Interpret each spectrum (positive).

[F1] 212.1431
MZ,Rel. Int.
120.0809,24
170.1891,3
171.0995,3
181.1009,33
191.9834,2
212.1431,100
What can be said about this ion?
By mass alone: 120.0809 C8H10N+. Formula: undetermined. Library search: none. Eluted at 488 s.

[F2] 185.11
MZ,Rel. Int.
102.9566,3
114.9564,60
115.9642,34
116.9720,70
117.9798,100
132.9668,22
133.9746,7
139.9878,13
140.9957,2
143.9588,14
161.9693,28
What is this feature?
Reads as inorganic or metal-containing ion. (p = 0.80). Eluted at 492 s.

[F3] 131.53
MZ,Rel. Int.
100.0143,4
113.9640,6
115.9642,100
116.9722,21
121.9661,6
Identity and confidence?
Reads as inorganic or metal-containing ion. (p = 0.80). Eluted at 489 s.

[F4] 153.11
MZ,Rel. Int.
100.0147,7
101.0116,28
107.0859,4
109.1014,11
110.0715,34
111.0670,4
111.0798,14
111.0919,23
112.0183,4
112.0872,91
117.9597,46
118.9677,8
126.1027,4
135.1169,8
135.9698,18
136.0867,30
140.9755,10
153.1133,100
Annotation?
Formula: undetermined. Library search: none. Eluted at 500 s.

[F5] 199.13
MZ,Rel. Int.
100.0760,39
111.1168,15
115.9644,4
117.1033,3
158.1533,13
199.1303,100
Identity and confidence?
Formula: undetermined. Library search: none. Eluted at 487 s.

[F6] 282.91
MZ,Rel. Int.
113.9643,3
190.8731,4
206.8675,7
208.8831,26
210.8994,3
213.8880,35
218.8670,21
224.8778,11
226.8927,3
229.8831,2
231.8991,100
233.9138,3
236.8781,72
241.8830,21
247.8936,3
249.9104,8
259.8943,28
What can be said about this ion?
Reads as inorganic or metal-containing ion. (p = 0.80). Eluted at 491 s.

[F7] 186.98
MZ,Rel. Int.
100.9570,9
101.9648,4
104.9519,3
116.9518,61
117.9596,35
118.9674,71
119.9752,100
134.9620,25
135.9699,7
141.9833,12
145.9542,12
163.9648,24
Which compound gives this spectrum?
Reads as inorganic or metal-containing ion. (p = 0.80). Eluted at 487 s.

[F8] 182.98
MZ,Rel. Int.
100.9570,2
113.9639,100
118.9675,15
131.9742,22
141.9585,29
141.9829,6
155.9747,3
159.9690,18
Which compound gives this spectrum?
Reads as inorganic or metal-containing ion. (p = 0.80). Eluted at 496 s.

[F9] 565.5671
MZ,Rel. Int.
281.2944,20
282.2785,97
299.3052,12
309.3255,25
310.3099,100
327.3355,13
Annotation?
Formula: undetermined. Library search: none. Eluted at 503 s.

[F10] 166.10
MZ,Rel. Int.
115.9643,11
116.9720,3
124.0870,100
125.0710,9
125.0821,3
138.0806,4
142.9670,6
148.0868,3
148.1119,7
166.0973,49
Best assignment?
Formula: undetermined. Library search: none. Eluted at 486 s.

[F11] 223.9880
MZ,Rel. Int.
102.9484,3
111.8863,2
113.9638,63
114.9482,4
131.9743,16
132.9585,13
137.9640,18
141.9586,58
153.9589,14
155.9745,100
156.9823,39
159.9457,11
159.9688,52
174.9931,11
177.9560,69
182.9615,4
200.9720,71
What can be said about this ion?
Reads as inorganic or metal-containing ion. (p = 0.80). Eluted at 493 s.

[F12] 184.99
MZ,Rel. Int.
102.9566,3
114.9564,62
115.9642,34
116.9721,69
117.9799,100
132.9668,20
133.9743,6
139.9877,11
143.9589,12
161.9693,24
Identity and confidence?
Reads as inorganic or metal-containing ion. (p = 0.80). Eluted at 489 s.

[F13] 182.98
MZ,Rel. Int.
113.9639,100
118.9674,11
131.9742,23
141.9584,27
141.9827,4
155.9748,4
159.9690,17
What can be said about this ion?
Reads as inorganic or metal-containing ion. (p = 0.80). Eluted at 490 s.

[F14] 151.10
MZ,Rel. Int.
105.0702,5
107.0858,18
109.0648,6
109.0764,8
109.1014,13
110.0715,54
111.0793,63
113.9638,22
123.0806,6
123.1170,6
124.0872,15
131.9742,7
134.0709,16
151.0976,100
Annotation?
By mass alone: 123.0806 C8H11O+, 109.1014 C8H13+, 109.0764 C6H9N2+, 109.0648 C7H9O+, 107.0858 C8H11+, 105.0702 C8H9+. Formula: undetermined. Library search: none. Eluted at 501 s.

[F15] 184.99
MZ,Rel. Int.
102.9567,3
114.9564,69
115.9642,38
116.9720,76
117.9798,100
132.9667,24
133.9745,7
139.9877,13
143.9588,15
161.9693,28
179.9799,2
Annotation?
Reads as inorganic or metal-containing ion. (p = 0.80). Eluted at 495 s.

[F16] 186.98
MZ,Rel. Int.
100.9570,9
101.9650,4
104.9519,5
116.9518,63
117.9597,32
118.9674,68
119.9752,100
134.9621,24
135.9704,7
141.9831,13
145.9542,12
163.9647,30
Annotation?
Reads as inorganic or metal-containing ion. (p = 0.80). Eluted at 499 s.

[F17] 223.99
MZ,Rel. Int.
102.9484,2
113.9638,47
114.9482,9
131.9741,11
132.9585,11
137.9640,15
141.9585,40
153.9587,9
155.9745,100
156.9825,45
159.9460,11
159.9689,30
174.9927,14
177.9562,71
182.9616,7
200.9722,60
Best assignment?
Reads as inorganic or metal-containing ion. (p = 0.80). Eluted at 487 s.

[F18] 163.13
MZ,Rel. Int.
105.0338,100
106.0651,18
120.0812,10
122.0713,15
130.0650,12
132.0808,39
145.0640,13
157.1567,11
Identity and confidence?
Formula: undetermined. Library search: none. Eluted at 497 s.

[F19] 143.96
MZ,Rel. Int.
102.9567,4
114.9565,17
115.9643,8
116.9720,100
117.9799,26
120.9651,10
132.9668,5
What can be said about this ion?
Reads as inorganic or metal-containing ion. (p = 0.80). Eluted at 496 s.

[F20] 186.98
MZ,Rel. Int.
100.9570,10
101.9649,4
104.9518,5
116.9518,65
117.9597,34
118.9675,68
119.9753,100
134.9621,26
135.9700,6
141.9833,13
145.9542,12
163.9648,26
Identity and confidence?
Reads as inorganic or metal-containing ion. (p = 0.80). Eluted at 493 s.

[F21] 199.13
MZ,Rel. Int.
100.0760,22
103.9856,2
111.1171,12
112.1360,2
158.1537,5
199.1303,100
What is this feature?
Formula: undetermined. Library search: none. Eluted at 500 s.

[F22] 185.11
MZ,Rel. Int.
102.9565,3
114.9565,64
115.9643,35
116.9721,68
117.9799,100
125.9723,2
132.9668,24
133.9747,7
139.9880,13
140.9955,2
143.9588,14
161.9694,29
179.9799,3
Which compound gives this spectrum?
Reads as inorganic or metal-containing ion. (p = 0.80). Eluted at 486 s.

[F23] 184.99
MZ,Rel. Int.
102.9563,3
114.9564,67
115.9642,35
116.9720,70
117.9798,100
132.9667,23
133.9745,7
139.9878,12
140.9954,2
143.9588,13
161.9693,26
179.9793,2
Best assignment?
Reads as inorganic or metal-containing ion. (p = 0.80). Eluted at 501 s.

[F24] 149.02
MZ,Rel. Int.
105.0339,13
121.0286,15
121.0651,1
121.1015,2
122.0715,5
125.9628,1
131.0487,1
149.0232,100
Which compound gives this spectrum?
Formula: undetermined. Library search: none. Eluted at 496 s.

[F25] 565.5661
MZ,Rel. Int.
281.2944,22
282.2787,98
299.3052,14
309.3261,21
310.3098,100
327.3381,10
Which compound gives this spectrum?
Formula: undetermined. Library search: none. Eluted at 497 s.

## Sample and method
Mass spectrometer: qExactive
Sample metadata: method: C18 reversed phase, positive mode, QExactive, data-dependent MS/MS; run type: blank
Dataset: Fermentation Festival Samples GNPS
Accession: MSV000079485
